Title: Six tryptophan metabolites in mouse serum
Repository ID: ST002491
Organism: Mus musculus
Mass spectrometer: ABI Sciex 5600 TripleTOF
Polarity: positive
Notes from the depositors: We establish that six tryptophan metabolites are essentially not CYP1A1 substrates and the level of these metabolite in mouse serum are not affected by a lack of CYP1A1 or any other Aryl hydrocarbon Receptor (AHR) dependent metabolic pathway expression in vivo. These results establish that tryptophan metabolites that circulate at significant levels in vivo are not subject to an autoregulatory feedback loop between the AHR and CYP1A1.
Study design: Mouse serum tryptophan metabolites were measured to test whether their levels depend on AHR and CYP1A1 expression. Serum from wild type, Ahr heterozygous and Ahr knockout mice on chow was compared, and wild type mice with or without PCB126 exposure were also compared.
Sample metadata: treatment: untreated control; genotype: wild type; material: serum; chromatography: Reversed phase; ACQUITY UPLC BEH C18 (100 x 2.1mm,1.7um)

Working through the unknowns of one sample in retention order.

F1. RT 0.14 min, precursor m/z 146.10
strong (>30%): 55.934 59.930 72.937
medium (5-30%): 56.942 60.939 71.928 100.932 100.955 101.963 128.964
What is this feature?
Reads as inorganic or metal-containing ion. (p = 0.80)

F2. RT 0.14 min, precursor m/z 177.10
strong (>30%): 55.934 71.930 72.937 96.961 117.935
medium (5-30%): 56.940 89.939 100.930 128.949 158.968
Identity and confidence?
Reads as inorganic or metal-containing ion. (p = 0.80)

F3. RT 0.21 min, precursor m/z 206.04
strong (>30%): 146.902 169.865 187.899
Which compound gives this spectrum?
Reads as inorganic or metal-containing ion. A better scan would help confirm this. (p = 0.78)

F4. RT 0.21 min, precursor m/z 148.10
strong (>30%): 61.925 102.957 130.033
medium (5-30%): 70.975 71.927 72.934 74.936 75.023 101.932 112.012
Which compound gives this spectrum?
Reads as inorganic or metal-containing ion. A better scan would help confirm this. (p = 0.78)

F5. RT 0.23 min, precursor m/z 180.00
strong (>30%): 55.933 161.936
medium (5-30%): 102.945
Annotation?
Reads as inorganic or metal-containing ion. A better scan would help confirm this. (p = 0.78)

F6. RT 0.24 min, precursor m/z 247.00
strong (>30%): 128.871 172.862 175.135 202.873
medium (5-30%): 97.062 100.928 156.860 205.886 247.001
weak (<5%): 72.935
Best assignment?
Reads as inorganic or metal-containing ion. (p = 0.80)

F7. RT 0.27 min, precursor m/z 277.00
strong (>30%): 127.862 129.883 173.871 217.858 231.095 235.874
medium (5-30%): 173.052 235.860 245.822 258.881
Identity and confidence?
Reads as inorganic or metal-containing ion. (p = 0.80)

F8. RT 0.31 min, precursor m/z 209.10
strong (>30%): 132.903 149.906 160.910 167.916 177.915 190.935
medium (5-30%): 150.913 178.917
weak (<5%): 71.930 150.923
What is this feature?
Reads as inorganic or metal-containing ion. (p = 0.80)

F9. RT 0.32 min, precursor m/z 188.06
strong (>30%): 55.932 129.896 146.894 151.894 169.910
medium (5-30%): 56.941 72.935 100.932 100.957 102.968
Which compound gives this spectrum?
Reads as inorganic or metal-containing ion. A better scan would help confirm this. (p = 0.78)

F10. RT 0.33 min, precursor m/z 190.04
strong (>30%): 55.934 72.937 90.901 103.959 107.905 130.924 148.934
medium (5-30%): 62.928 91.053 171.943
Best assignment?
Reads as inorganic or metal-containing ion. (p = 0.80)

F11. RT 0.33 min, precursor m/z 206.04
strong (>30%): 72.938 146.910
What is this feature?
Reads as inorganic or metal-containing ion. A better scan would help confirm this. (p = 0.78) The spectrum may be mixed.

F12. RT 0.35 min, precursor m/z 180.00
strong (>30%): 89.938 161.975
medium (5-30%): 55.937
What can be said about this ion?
Reads as inorganic or metal-containing ion. A better scan would help confirm this. (p = 0.78)

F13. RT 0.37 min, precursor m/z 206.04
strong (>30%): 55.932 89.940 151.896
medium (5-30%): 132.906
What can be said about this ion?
Reads as inorganic or metal-containing ion. A better scan would help confirm this. (p = 0.78)

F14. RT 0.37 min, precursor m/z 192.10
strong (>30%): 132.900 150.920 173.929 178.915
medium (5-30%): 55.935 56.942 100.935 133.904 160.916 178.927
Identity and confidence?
Reads as inorganic or metal-containing ion. (p = 0.80)

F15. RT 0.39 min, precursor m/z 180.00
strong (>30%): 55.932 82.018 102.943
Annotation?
Reads as inorganic or metal-containing ion. A better scan would help confirm this. (p = 0.78)

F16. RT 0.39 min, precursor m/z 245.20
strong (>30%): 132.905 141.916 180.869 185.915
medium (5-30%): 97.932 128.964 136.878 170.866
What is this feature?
Reads as inorganic or metal-containing ion. A better scan would help confirm this. (p = 0.78)

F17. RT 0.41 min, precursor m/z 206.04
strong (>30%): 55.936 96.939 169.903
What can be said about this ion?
Reads as inorganic or metal-containing ion. A better scan would help confirm this. (p = 0.78)

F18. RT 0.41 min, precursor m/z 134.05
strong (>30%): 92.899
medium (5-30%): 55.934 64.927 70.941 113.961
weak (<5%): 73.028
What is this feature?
Reads as inorganic or metal-containing ion. (p = 0.80)

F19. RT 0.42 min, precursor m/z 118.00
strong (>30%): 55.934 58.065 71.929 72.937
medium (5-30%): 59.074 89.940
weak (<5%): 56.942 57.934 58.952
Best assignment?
Reads as inorganic or metal-containing ion. (p = 0.80)

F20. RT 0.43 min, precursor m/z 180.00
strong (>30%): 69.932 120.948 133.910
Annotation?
Reads as inorganic or metal-containing ion. A better scan would help confirm this. (p = 0.78)

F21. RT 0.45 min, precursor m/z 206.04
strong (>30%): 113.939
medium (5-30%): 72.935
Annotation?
Reads as inorganic or metal-containing ion. A better scan would help confirm this. (p = 0.78)

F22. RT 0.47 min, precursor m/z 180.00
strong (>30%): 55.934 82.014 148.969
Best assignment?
Reads as inorganic or metal-containing ion. A better scan would help confirm this. (p = 0.78)

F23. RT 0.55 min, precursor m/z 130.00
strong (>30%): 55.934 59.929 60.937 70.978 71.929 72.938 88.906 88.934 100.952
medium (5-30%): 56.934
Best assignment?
Reads as inorganic or metal-containing ion. (p = 0.80)

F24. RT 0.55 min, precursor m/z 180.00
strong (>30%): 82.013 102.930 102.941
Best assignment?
Reads as inorganic or metal-containing ion. A better scan would help confirm this. (p = 0.78)

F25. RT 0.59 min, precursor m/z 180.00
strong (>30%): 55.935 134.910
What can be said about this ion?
Reads as inorganic or metal-containing ion. A better scan would help confirm this. (p = 0.78)

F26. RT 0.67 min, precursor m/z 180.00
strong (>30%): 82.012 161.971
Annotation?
Reads as inorganic or metal-containing ion. A better scan would help confirm this. (p = 0.78)

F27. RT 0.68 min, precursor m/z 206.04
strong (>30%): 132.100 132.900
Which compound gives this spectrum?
Reads as inorganic or metal-containing ion. A better scan would help confirm this. (p = 0.78)

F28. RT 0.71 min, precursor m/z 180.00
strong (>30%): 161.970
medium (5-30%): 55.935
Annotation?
Reads as inorganic or metal-containing ion. A better scan would help confirm this. (p = 0.78)

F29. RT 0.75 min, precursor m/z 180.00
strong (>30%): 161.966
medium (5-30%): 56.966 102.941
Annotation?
Reads as inorganic or metal-containing ion. A better scan would help confirm this. (p = 0.78)

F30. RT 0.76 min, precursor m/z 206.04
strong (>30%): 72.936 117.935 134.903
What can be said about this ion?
Reads as inorganic or metal-containing ion. A better scan would help confirm this. (p = 0.78)

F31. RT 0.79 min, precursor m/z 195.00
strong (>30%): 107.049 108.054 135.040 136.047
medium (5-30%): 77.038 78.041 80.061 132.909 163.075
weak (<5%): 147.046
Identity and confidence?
Reads as inorganic or metal-containing ion. A better scan would help confirm this. (p = 0.78)

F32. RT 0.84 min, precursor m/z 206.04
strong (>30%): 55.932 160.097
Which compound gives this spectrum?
Reads as inorganic or metal-containing ion. A better scan would help confirm this. (p = 0.78)

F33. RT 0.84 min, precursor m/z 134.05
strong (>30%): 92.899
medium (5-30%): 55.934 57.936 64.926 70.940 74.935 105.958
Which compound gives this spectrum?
Reads as inorganic or metal-containing ion. (p = 0.80)

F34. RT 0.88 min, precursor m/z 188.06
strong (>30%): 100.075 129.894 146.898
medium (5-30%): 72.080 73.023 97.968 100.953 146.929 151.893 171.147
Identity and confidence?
Reads as inorganic or metal-containing ion. (p = 0.80) The spectrum may be mixed.
